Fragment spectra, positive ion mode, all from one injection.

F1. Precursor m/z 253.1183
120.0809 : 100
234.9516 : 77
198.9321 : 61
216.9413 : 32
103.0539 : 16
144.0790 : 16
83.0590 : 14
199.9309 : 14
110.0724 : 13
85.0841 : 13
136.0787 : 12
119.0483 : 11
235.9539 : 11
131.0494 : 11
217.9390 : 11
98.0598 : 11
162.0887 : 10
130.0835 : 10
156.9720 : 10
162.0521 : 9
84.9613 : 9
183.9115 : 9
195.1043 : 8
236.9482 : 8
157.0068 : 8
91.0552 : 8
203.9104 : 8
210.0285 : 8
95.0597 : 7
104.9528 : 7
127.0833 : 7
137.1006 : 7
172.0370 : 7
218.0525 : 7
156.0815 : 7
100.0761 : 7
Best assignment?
Ion C12H17N2O4+, likely [M+H]+ of C12H16N2O4; structure open. Some main peaks are unassigned, so the spectrum may be mixed. tR 50 s.

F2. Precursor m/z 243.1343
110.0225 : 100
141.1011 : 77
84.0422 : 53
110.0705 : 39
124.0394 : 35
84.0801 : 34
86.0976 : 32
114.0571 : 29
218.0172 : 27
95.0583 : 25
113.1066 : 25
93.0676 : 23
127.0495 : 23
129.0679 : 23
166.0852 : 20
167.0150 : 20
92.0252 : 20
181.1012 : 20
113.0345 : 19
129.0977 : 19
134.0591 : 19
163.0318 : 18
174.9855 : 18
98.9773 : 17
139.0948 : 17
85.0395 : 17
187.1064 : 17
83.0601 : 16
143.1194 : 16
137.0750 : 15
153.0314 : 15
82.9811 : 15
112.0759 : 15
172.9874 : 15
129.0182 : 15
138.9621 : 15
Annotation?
Ion C11H19N2O4+, likely [M+H]+ of C11H18N2O4; structure open. tR 37 s.

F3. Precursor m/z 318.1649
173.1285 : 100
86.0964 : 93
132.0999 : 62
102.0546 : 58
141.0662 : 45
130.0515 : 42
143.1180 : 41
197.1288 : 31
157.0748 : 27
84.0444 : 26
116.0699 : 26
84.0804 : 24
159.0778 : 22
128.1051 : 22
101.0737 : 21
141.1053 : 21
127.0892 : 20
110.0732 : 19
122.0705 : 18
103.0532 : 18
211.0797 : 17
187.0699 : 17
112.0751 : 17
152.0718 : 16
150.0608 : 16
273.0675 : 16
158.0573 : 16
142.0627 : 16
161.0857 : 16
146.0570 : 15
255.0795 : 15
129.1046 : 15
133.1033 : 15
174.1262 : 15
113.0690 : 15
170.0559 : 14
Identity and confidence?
Tentative composition C13H24N3O6+. The call may need more than this one scan. Confidence 0.65. tR 54 s.
Peak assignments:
- 197.1288: C10H17N2O2+ loss of C3H7NO4
- 187.0699: C7H11N2O4+ loss of C6H13NO2
- 174.1262: C12H16N+ loss of CH8N2O6
- 173.1285: C8H17N2O2+ loss of C5H7NO4
- 170.0559: C6H8N3O3+ loss of C7H16O3
- 157.0748: C10H9N2+ loss of C3H15NO6
- 152.0718: C8H10NO2+ loss of C5H14N2O4
- 143.1180: C7H15N2O+ loss of C6H9NO5
- 141.0662: C6H9N2O2+ loss of C7H15NO4
- 122.0705: C6H8N3+ loss of C7H16O6
- 116.0699: C5H10NO2+
- 112.0751: C6H10NO+
- 103.0532: C8H7+
- 102.0546: C4H8NO2+
- 86.0964: C5H12N+
- 84.0804: C5H10N+
- 84.0444: C4H6NO+

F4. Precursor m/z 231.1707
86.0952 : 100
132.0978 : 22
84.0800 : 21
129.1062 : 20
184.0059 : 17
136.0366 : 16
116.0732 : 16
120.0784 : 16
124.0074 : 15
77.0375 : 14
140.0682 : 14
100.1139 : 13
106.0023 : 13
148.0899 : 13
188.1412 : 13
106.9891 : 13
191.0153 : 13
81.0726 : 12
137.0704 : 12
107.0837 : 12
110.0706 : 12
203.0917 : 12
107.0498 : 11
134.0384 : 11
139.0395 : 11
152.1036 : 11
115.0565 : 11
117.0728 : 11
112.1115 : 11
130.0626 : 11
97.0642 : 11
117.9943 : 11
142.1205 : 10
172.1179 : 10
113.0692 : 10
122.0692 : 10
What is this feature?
Tentative composition C11H23N2O3+. Some main peaks are unassigned, so the spectrum may be mixed. tR 42 s.

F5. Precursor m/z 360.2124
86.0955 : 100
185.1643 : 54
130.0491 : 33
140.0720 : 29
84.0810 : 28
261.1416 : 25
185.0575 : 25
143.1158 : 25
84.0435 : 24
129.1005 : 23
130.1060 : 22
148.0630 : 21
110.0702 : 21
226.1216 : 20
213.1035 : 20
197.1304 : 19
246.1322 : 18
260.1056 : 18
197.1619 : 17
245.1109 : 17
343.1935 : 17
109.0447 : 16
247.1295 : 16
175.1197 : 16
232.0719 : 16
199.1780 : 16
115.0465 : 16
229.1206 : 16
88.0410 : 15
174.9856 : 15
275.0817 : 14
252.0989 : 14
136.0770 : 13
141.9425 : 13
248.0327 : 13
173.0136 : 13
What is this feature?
Tentative composition C16H30N3O6+. This scan alone may not settle the call. Confidence 0.70. tR 48 s.
Peak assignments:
- 247.1295: C10H19N2O5+ loss of C6H11NO
- 246.1322: C11H20NO5+ loss of C5H10N2O
- 226.1216: C15H16NO+ loss of CH14N2O5
- 213.1035: C13H13N2O+ loss of C3H17NO5
- 185.1643: C10H21N2O+ loss of C6H9NO5
- 130.0491: C5H8NO3+
- 110.0702: C5H8N3+
- 86.0955: C5H12N+
- 84.0810: C5H10N+
- 84.0435: C4H6NO+
Candidates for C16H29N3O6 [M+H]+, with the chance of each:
- Leu-Val-Glu, CC(C)CC(N)C(=O)NC(C(=O)NC(CCC(=O)O)C(=O)O)C(C)C (0.09)
- Ile-Val-Glu, CCC(C)C(N)C(=O)NC(C(=O)NC(CCC(=O)O)C(=O)O)C(C)C (0.07)
- Val-Leu-Glu, CC(C)CC(NC(=O)C(N)C(C)C)C(=O)NC(CCC(=O)O)C(=O)O (0.06)
- Val-Ile-Glu, CCC(C)C(NC(=O)C(N)C(C)C)C(=O)NC(CCC(=O)O)C(=O)O (0.04)
- none of these (0.74)

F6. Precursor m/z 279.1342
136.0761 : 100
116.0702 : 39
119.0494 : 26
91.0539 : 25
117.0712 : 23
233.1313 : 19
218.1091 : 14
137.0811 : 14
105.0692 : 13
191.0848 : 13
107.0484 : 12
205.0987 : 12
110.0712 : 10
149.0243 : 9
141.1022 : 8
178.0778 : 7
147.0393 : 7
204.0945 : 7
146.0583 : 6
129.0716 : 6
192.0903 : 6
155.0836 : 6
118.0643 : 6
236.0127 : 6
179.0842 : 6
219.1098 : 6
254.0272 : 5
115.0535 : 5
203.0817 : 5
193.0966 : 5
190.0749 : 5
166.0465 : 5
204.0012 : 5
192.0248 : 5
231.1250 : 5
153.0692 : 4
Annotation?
Likely tyrosyl-proline, NC(Cc1ccc(O)cc1)C(=O)N1CCCC1C(=O)O or a close isomer (C14H18N2O4, [M+H]+). Confidence 0.79. tR 41 s.
Peak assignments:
- 205.0987: C11H13N2O2+ loss of C3H6O2
- 203.0817: C11H11N2O2+ loss of C3H8O2
- 193.0966: C10H13N2O2+ loss of C4H6O2
- 153.0692: C12H9+ loss of C2H10N2O4
- 149.0243: C8H5O3+ loss of C6H14N2O
- 147.0393: C4H7N2O4+ loss of C10H12
- 141.1022: C7H13N2O+ loss of C7H6O3
- 136.0761: C8H10NO+ loss of C6H9NO3
- 119.0494: C8H7O+ loss of C6H12N2O3
- 118.0643: C8H8N+ loss of C6H11NO4
- 116.0702: C5H10NO2+ loss of C9H9NO2
- 115.0535: C9H7+ loss of C5H12N2O4
- 107.0484: C7H7O+ loss of C7H12N2O3
- 105.0692: C8H9+ loss of C6H10N2O4
- 91.0539: C7H7+ loss of C7H12N2O4
Candidates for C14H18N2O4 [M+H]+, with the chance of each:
- tyrosyl-proline, NC(Cc1ccc(O)cc1)C(=O)N1CCCC1C(=O)O (0.79)
- none of these (0.21)

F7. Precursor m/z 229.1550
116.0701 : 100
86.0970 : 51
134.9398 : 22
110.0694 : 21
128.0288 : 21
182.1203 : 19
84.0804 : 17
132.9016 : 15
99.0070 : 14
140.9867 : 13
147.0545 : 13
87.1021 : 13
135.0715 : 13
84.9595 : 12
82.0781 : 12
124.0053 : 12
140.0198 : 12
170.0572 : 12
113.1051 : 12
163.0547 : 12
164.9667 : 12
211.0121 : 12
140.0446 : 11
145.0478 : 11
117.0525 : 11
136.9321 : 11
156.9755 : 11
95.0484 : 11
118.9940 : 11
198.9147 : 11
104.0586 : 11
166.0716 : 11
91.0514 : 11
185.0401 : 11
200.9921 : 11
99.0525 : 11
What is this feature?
Tentative composition C11H21N2O3+. Some main peaks are unassigned, so the spectrum may be mixed. tR 49 s.

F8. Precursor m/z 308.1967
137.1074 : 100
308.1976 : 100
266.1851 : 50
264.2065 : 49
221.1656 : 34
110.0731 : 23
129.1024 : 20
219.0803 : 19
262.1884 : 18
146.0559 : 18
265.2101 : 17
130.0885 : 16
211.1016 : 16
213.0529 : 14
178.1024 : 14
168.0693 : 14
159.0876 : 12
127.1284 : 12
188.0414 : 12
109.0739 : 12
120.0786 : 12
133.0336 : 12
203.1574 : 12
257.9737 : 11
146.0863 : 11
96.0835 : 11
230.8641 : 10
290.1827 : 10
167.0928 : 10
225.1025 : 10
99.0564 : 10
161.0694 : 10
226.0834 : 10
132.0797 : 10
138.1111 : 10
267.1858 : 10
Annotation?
Ion C16H26N3O3+, likely [M+H]+ of C16H25N3O3; structure open. Confidence 0.79. tR 56 s.
Peak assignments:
- 308.1976: C16H26N3O3+ precursor
- 266.1851: C14H24N3O2+ loss of C2H2O
- 264.2065: C15H26N3O+ loss of CO2
- 221.1656: C13H21N2O+ loss of C3H5NO2
- 146.0559: C4H8N3O3+ loss of C12H18
- 137.1074: C8H13N2+ loss of C8H13NO3
- 132.0797: C9H10N+ loss of C7H16N2O3
- 129.1024: C6H13N2O+ loss of C10H13NO2
- 99.0564: C4H7N2O+

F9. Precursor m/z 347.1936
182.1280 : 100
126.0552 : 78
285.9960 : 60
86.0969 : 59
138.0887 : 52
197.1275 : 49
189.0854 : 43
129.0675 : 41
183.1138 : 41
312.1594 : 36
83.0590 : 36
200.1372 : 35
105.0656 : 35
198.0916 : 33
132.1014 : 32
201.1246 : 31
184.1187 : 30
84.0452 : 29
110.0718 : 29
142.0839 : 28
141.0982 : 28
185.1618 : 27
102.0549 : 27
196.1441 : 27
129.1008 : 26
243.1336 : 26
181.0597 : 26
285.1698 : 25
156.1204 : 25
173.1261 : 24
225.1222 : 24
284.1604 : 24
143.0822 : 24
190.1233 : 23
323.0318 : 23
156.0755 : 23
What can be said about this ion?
Tentative composition C14H27N4O6+. The call may need more than this one scan. Confidence 0.62. tR 45 s.
Peak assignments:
- 284.1604: C13H22N3O4+ loss of CH5NO2
- 243.1336: C11H19N2O4+ loss of C3H8N2O2
- 225.1222: C11H17N2O3+ loss of C3H10N2O3
- 201.1246: C9H17N2O3+ loss of C5H10N2O3
- 198.0916: C13H12NO+ loss of CH15N3O5
- 197.1275: C10H17N2O2+ loss of C4H10N2O4
- 196.1441: C10H18N3O+ loss of C4H9NO5
- 190.1233: C12H16NO+ loss of C2H11N3O5
- 189.0854: C7H13N2O4+ loss of C7H14N2O2
- 183.1138: C9H15N2O2+ loss of C5H12N2O4
- 182.1280: C9H16N3O+ loss of C5H11NO5
- 181.0597: C8H9N2O3+ loss of C6H18N2O3
- 156.0755: C6H10N3O2+ loss of C8H17NO4
- 143.0822: C6H11N2O2+
- 132.1014: C6H14NO2+
- 126.0552: C6H8NO2+
- 110.0718: C5H8N3+
- 105.0656: C3H9N2O2+
- 102.0549: C4H8NO2+
- 86.0969: C5H12N+
- 84.0452: C4H6NO+
- 83.0590: C4H7N2+

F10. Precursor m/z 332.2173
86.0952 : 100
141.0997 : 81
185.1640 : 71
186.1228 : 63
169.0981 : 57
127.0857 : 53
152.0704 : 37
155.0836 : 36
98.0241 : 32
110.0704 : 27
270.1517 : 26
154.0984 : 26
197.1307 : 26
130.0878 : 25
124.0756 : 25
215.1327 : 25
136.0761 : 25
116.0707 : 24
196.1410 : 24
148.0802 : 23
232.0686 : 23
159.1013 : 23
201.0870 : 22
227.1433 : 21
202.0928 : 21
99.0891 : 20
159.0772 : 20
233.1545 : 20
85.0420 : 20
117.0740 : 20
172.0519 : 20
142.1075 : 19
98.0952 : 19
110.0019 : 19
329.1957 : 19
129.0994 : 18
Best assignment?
Tentative composition C15H30N3O5+. This scan alone may not settle the call. Confidence 0.79. tR 49 s.
Peak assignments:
- 201.0870: C8H13N2O4+ loss of C7H17NO
- 186.1228: C8H16N3O2+ loss of C7H14O3
- 185.1640: C10H21N2O+ loss of C5H9NO4
- 169.0981: C8H13N2O2+ loss of C7H17NO3
- 159.1013: C8H15O3+ loss of C7H15N3O2
- 159.0772: C6H11N2O3+ loss of C9H19NO2
- 154.0984: C7H12N3O+ loss of C8H18O4
- 152.0704: C8H10NO2+ loss of C7H20N2O3
- 136.0761: C8H10NO+ loss of C7H20N2O4
- 127.0857: C6H11N2O+
- 124.0756: C7H10NO+
- 116.0707: C5H10NO2+
- 110.0704: C5H8N3+
- 98.0952: C6H12N+
- 98.0241: C4H4NO2+
- 86.0952: C5H12N+
Candidates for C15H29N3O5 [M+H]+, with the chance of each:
- Marimastat, CNC(=O)C(NC(=O)C(CC(C)C)C(O)C(=O)NO)C(C)(C)C (0.05)
- Leu-Val-Thr, CC(C)CC(N)C(=O)NC(C(=O)NC(C(=O)O)C(C)O)C(C)C (0.05)
- Ile-Ser-Ile, CCC(C)C(N)C(=O)NC(CO)C(=O)NC(C(=O)O)C(C)CC (0.03)
- none of these (0.87)

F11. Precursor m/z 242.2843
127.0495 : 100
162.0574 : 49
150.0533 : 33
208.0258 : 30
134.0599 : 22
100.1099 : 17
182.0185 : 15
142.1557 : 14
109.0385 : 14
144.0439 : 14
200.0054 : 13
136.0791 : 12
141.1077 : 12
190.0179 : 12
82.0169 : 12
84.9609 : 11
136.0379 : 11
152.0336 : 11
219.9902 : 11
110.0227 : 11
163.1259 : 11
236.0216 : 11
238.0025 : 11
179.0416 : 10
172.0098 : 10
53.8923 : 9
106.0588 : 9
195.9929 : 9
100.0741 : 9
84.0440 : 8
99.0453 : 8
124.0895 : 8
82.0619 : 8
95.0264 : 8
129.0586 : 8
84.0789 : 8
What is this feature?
Tentative composition C16H36N+. Some main peaks are unassigned, so the spectrum may be mixed. tR 31 s.

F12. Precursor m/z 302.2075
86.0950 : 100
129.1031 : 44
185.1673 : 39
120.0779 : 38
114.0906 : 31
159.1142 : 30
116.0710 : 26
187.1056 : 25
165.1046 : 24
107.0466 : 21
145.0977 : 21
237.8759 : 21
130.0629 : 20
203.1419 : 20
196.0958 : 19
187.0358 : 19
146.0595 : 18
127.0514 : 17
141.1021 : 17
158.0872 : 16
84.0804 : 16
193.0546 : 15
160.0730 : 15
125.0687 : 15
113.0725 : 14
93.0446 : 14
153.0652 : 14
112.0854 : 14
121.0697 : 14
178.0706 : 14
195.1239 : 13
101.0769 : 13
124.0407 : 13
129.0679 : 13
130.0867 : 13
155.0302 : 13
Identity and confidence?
Low-mass fragments fit 129.1031 C6H13N2O+, 116.0710 C5H10NO2+, 86.0950 C5H12N+, 84.0804 C5H10N+. tR 55 s.

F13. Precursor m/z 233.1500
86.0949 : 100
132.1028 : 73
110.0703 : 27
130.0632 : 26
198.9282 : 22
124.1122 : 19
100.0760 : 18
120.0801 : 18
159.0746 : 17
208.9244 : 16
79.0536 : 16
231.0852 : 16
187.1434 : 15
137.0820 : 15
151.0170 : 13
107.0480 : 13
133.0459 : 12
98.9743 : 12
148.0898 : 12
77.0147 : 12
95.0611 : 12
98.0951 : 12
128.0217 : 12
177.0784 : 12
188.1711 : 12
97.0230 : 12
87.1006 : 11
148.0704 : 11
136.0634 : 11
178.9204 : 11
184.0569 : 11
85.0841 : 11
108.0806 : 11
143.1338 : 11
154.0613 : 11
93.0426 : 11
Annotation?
Ion C10H21N2O4+, likely [M+H]+ of C10H20N2O4; structure open. Some main peaks are unassigned, so the spectrum may be mixed. tR 35 s.

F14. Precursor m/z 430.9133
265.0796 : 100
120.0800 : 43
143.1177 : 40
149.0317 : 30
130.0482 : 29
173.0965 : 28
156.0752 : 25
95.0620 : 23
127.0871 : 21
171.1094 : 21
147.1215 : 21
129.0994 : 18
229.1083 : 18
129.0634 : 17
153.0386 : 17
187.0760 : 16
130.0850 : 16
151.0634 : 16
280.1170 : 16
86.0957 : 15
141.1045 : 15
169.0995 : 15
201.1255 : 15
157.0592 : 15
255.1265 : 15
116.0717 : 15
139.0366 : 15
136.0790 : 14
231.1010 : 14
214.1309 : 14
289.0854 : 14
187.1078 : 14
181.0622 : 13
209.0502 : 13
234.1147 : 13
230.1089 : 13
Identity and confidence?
Low-mass fragments fit 116.0717 C5H10NO2+, 86.0957 C5H12N+. tR 32 s.

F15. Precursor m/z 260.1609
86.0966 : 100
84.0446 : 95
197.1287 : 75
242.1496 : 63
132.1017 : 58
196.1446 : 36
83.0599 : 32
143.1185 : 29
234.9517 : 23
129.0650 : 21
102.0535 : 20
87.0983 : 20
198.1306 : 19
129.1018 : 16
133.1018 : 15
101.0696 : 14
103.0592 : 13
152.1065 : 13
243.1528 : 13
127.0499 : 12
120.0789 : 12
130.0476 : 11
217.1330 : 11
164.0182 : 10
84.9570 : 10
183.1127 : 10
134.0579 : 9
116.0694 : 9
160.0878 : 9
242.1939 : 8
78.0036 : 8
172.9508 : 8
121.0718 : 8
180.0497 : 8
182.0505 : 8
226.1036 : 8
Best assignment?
[M+H]+ of C11H21N3O4; a weak lead is Gln-Leu, CC(C)CC(NC(=O)C(N)CCC(N)=O)C(=O)O or something close to it. Confidence 0.51. tR 37 s.
Peak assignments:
- 242.1496: C11H20N3O3+ loss of H2O
- 197.1287: C10H17N2O2+ loss of CH5NO2
- 196.1446: C10H18N3O+ loss of CH2O2 + H2O
- 183.1127: C9H15N2O2+ loss of C2H7NO2
- 160.0878: C9H10N3+ loss of C2H12O4
- 152.1065: C9H14NO+ loss of C2H8N2O3
- 143.1185: C7H15N2O+ loss of C4H7NO3
- 133.1018: C10H13+ loss of CH9N3O4
- 132.1017: C6H14NO2+ loss of C5H8N2O2
- 129.1018: C6H13N2O+ loss of C5H9NO3
- 129.0650: C5H9N2O2+ loss of C6H13NO2
- 127.0499: C5H7N2O2+ loss of C6H15NO2
- 116.0694: C5H10NO2+ loss of C6H12N2O2
- 101.0696: C4H9N2O+ loss of C7H13NO3
- 86.0966: C5H12N+ loss of C6H10N2O4
- 84.0446: C4H6NO+ loss of C7H16N2O3
- 83.0599: C4H7N2+ loss of C7H15NO4
Candidates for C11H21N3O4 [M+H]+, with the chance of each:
- Gln-Leu, CC(C)CC(NC(=O)C(N)CCC(N)=O)C(=O)O (0.51)
- Gln-Ile, CCC(C)C(NC(=O)C(N)CCC(N)=O)C(=O)O (0.05)
- none of these (0.44)

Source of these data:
Source: Mus musculus
MS platform: maXis
Time: day after treatment: d17
Method: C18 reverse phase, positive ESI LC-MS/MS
Treatment: pHMO in drinking water
Material: feces
Treatment stage: Post-treatment
Repository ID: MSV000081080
